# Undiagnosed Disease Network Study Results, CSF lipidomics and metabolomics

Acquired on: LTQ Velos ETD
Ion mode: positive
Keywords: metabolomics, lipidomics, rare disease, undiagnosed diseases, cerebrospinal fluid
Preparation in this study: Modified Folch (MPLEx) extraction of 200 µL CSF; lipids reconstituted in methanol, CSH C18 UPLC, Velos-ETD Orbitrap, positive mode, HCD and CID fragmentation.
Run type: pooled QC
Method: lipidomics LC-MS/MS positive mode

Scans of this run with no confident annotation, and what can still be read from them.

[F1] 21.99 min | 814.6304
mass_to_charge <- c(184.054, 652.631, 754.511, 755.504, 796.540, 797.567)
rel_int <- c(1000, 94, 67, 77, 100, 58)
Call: Tentative composition C46H89NO8P+. A better scan would help confirm this.

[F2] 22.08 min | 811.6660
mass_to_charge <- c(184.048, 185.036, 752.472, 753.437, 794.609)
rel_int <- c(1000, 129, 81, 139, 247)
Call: Tentative composition C47H92N2O6P+. A better scan would help confirm this.

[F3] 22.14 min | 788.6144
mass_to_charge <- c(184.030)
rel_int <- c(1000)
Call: C44H87NO8P+; most likely C44H86NO8P as [M+H]+. No structure assigned. Likely class: Glycerophospholipids.

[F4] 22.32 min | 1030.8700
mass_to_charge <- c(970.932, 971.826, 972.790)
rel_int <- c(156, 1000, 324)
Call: Tentative composition C67H114NO6+. The selected precursor is its M+2 isotope peak.

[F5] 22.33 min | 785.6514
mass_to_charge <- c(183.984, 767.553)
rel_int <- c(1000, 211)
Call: Tentative composition C45H90N2O6P+. A better scan would help confirm this. Some main peaks are unassigned, so the spectrum may be mixed.

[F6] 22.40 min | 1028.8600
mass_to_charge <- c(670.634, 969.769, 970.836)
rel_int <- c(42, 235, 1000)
ann <- c("C41H84NO5+", NA, "C65H110O5+•")
Call: Tentative composition C67H114NO6+.

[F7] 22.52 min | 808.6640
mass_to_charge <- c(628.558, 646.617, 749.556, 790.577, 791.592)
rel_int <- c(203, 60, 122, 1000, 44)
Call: Tentative composition C48H90NO8+. Some main peaks are unassigned, so the spectrum may be mixed.

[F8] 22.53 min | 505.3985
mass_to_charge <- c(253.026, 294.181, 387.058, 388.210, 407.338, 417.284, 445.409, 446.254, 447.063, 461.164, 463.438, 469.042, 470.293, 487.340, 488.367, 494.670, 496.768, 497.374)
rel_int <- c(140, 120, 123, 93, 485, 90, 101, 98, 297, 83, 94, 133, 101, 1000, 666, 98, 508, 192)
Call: Tentative composition C30H53N2O4+. A better scan would help confirm this.

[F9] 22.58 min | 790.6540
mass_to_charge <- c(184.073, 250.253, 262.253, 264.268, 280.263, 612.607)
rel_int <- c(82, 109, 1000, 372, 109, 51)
ann <- c(NA, "C17H32N+", "C18H32N+", "C18H34N+", "C18H34NO+", "C42H78NO+ loss of C6H10O6")
Call: A weak lead: HexCer 42:3;O2, C48H89NO8, [M+H-H2O]+.

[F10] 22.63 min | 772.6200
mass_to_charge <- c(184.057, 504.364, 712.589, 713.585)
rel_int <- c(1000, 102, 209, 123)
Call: Tentative composition C44H87NO7P+. A better scan would help confirm this.

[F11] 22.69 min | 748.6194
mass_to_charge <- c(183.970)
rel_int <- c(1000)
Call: Tentative composition C42H87NO7P+. A better scan would help confirm this. Some main peaks are unassigned, so the spectrum may be mixed.

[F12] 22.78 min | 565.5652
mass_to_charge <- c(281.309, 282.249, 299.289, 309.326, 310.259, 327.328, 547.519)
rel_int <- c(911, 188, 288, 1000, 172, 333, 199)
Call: The ion is C36H73N2O2+. A better scan would help confirm this.

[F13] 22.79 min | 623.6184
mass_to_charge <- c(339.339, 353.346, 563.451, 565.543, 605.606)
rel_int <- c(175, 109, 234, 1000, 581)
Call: Likely inorganic or metal-containing ion.

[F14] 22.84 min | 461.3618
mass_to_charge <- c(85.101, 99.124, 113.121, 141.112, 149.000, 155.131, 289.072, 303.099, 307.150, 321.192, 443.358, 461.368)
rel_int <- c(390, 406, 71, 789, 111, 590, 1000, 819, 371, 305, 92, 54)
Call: The ion is C29H49O4+. A better scan would help confirm this. Some main peaks are unassigned, so the spectrum may be mixed.

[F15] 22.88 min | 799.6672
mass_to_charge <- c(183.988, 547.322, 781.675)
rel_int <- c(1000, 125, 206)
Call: The ion is C46H92N2O6P+. A better scan would help confirm this.

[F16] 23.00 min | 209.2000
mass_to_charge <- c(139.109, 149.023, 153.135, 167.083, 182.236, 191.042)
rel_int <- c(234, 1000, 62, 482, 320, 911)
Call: Tentative composition C13H25N2+. A better scan would help confirm this. Some main peaks are unassigned, so the spectrum may be mixed.

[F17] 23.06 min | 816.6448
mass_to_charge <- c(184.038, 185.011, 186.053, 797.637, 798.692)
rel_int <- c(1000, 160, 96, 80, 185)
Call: Tentative composition C46H91NO8P+. A better scan would help confirm this.

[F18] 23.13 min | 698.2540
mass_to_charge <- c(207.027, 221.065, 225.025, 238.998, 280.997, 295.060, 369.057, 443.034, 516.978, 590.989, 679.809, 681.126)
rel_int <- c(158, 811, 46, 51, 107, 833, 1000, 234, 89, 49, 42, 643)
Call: Likely siloxane background ion. A better scan would help confirm this.

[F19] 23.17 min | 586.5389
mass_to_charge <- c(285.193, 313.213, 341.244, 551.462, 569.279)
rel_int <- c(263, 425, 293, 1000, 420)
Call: The ion is C35H72NO5+. A better scan would help confirm this. Some main peaks are unassigned, so the spectrum may be mixed.

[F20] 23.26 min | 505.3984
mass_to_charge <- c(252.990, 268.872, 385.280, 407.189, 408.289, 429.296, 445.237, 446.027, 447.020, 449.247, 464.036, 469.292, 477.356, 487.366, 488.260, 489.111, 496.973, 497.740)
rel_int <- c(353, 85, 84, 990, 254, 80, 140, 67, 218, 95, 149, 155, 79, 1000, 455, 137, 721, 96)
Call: Tentative composition C30H53N2O4+. A better scan would help confirm this.

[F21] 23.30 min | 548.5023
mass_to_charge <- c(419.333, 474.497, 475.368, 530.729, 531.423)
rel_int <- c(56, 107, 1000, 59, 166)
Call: The ion is C35H66NO3+. A better scan would help confirm this. Some main peaks are unassigned, so the spectrum may be mixed.

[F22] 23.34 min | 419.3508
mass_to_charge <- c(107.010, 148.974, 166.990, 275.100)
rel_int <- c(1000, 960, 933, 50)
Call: Tentative composition C27H47O3+. A better scan would help confirm this. Some main peaks are unassigned, so the spectrum may be mixed.

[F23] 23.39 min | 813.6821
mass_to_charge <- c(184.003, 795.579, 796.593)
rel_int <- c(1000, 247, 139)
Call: Tentative composition C47H94N2O6P+.

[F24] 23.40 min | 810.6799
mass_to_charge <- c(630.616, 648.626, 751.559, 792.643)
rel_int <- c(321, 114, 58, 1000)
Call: Tentative composition C48H92NO8+.

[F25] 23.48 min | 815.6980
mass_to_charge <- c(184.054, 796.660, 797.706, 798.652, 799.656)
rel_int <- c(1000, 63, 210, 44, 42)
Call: The ion is C47H96N2O6P+. A better scan would help confirm this. Some main peaks are unassigned, so the spectrum may be mixed.
